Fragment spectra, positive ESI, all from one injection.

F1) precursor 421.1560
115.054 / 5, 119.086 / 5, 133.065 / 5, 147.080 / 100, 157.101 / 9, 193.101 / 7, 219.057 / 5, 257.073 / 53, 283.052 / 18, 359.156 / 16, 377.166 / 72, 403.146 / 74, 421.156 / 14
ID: Losses from the precursor: H2O to 403.146, CO2 to 377.166. Formula candidates: C25H26O4P+ 0.54; C15H25N4O10+ 0.38. Under C25H26O4P+: fragments: 403.146 C25H24O3P+, 283.052 C16H12O3P+, 193.101 C15H13+, 157.101 C12H13+, 147.080 C10H11O+, 115.054 C9H7+.

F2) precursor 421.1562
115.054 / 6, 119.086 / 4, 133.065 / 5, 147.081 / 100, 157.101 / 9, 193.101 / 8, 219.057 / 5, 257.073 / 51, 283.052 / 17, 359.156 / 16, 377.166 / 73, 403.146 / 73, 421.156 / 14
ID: Losses from the precursor: H2O to 403.146, CO2 to 377.166. Formula candidates: C15H25N4O10+ 0.65; C25H26O4P+ 0.20. Top candidate: [M+H]+ of C15H24N4O10. Under C15H25N4O10+: fragment formulas: 403.146 C15H23N4O9+, 377.166 C14H25N4O8+, 147.081 C10H11O+.

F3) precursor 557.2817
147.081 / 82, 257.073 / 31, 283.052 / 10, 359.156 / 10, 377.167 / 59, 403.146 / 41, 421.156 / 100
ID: Formula candidates: C34H38FN2O4+ 0.56; C25H41N4O10+ 0.17; C35H42O4P+ 0.12. Top candidate: [M+H]+ of C34H37FN2O4.

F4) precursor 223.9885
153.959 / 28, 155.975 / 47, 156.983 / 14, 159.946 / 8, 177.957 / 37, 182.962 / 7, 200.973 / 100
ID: Likely inorganic or metal-containing ion. (p = 0.80).

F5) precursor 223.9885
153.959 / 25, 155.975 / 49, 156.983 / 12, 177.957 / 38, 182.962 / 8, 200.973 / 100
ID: Likely inorganic or metal-containing ion. (p = 0.80).

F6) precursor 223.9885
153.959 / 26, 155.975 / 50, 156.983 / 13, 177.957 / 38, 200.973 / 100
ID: Likely inorganic or metal-containing ion. (p = 0.80).

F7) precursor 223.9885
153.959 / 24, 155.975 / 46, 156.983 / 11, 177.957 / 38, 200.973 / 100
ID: Likely inorganic or metal-containing ion. (p = 0.80).

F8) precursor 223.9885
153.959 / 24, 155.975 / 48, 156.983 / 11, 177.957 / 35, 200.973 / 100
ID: Likely inorganic or metal-containing ion. (p = 0.80).

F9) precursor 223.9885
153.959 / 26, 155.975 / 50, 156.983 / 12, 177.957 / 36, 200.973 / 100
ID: Likely inorganic or metal-containing ion. (p = 0.80).

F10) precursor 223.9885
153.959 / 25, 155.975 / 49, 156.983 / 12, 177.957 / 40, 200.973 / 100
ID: Likely inorganic or metal-containing ion. (p = 0.80).

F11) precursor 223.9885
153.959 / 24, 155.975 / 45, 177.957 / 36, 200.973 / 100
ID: Likely inorganic or metal-containing ion. (p = 0.65).

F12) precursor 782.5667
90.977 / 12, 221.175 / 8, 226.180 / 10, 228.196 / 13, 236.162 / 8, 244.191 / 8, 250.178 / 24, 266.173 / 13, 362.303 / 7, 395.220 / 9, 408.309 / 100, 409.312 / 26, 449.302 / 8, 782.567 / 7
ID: Tentatively the lipid PC 34:1 (C42H82NO8P, [M+Na]+). This scan alone may not settle the call. (p = 0.63).

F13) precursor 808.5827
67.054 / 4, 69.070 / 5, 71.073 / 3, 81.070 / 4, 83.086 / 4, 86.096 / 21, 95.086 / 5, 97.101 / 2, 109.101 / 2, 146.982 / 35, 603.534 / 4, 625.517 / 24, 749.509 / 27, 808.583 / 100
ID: Losses from the precursor: C3H9N to 749.509. Fragment formulas: 749.509 C41H75NaO8P+, 146.982 C2H5NaO4P+, 86.096 C5H12N+, 69.070 C5H9+. Likely formula C44H84NO8P ([M+Na]+, ion C44H84NNaO8P+). Class: Glycerophospholipids. (p = 0.71).

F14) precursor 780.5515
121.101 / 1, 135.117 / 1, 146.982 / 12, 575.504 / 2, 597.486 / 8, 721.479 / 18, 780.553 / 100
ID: Losses from the precursor: C3H9N to 721.479. Peaks explained: 721.479 C39H71NaO8P+, 575.504 C37H67O4+, 146.982 C2H5NaO4P+, 135.117 C10H15+, 121.101 C9H13+. Likely formula C42H80NO8P ([M+Na]+, ion C42H80NNaO8P+). Class: Glycerophospholipids. (p = 0.81).

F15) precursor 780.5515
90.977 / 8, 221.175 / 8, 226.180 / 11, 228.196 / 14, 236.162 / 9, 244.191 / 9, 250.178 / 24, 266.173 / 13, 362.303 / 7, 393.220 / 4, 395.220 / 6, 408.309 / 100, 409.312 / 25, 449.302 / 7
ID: Likely formula C42H80NO8P ([M+Na]+, ion C42H80NNaO8P+). Class: Glycerophospholipids. This scan alone may not settle the call. (p = 0.90).

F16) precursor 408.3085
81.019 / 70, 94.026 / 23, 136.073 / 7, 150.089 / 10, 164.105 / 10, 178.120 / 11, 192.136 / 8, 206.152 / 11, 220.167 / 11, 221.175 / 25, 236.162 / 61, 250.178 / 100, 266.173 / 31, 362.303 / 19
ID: Losses from the precursor: CH2O2 to 362.303. Ion formula probably C22H43NNaO4+. This scan alone may not settle the call. (p = 0.82).

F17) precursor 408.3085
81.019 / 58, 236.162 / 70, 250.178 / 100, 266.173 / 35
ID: Peaks explained: 250.178 C13H25NNaO2+, 236.162 C12H23NNaO2+. Ion formula probably C22H43NNaO4+. (p = 0.84).

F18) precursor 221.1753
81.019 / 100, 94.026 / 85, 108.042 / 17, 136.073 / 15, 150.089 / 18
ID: Formula candidates: C11H25O4+ 0.58. Top candidate: [M+H]+ of C11H24O4.

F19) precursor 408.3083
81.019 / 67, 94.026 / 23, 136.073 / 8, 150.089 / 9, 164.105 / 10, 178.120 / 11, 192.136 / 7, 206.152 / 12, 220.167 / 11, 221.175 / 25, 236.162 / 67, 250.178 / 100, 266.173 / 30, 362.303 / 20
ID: Losses from the precursor: CH2O2 to 362.303. Ion formula probably C22H43NNaO4+. This scan alone may not settle the call. (p = 0.82).

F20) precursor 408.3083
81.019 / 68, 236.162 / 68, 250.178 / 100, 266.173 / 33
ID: Peaks explained: 250.178 C13H25NNaO2+, 236.162 C12H23NNaO2+. Ion formula probably C22H43NNaO4+. (p = 0.68).

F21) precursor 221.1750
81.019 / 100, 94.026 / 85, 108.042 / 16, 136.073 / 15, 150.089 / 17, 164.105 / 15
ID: Formula candidates: C11H25O4+ 0.83. Top candidate: [M+H]+ of C11H24O4.

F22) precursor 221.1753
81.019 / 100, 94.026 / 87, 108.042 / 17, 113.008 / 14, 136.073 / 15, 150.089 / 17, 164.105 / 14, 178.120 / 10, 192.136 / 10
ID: Formula candidates: C11H25O4+ 0.52. Top candidate: [M+H]+ of C11H24O4.

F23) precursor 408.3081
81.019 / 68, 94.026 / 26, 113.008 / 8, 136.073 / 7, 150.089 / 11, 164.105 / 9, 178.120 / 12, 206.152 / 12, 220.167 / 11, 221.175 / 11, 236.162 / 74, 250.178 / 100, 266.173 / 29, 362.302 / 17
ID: Losses from the precursor: CH2O2 to 362.302. Ion formula probably C22H43NNaO4+. This scan alone may not settle the call. (p = 0.82).

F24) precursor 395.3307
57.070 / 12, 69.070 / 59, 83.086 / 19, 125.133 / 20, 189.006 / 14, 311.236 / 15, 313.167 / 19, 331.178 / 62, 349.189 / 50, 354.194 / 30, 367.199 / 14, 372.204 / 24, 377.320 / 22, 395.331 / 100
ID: Losses from the precursor: H2O to 377.320.

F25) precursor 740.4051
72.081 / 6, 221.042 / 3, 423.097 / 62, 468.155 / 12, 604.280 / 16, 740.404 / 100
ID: Formula candidates: C38H62NO11S+ 0.34.

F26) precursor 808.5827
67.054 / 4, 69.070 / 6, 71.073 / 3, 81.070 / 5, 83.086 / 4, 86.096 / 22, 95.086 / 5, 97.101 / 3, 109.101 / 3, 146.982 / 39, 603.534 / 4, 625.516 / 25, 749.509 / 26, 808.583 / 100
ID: Losses from the precursor: C3H9N to 749.509. Likely formula C44H84NO8P ([M+Na]+, ion C44H84NNaO8P+). Class: Glycerophospholipids. (p = 0.71).

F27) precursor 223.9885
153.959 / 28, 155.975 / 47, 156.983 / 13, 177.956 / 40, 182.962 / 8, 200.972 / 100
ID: Likely inorganic or metal-containing ion. (p = 0.80).

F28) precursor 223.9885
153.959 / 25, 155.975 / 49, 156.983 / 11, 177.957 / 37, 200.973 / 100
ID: Likely inorganic or metal-containing ion. (p = 0.80).

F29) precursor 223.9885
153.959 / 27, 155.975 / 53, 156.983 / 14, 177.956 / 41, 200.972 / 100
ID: Likely inorganic or metal-containing ion. (p = 0.80).
